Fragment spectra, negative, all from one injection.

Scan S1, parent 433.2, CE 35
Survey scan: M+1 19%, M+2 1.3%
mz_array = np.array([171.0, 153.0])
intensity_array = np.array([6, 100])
Best ion formula, uncertain: C21H38O7P-. This scan alone may not settle the call. It comes off at 34.9 min.

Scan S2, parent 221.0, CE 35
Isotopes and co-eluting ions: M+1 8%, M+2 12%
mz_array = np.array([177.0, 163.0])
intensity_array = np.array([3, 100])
Composition C8H5Cl2O3-; not identified further. What was isolated is the M+2 isotope of that ion. It comes off at 35.0 min.

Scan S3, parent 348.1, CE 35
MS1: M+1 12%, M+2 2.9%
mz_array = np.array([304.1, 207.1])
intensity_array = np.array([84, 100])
Best ion formula, uncertain: C16H18N3O4S-. This scan alone may not settle the call. It comes off at 35.0 min.

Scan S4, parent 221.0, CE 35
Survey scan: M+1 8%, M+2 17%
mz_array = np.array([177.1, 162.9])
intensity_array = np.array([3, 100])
Composition C8H5Cl2O3-; not identified further. What was isolated is the M+2 isotope of that ion. It comes off at 34.9 min.

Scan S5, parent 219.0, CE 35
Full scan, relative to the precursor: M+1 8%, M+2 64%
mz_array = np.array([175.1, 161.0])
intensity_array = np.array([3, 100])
Best ion formula, uncertain: C8H5Cl2O3-. It comes off at 35.0 min.

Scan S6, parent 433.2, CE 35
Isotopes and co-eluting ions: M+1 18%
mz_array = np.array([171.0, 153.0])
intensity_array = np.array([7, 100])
Best ion formula, uncertain: C21H38O7P-. This scan alone may not settle the call. It comes off at 35.0 min.

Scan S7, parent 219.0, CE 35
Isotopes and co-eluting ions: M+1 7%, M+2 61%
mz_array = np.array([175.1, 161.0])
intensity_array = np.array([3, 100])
Composition C8H5Cl2O3-; not identified further. This scan alone may not settle the call. It comes off at 35.0 min.

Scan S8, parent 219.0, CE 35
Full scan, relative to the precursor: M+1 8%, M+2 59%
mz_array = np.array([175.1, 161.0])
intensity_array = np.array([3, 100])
Composition C8H5Cl2O3-; not identified further. This scan alone may not settle the call. It comes off at 34.9 min.

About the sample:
Listed for the study as a whole: Jatropha curcas, blank sample
MS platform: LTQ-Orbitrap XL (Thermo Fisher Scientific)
Sample: organism: Jatropha curcas; isolate: KDRI2022_SE15_JC0001; tissue: fruit; dev stage: stage 1 (female flower-buds)
Title: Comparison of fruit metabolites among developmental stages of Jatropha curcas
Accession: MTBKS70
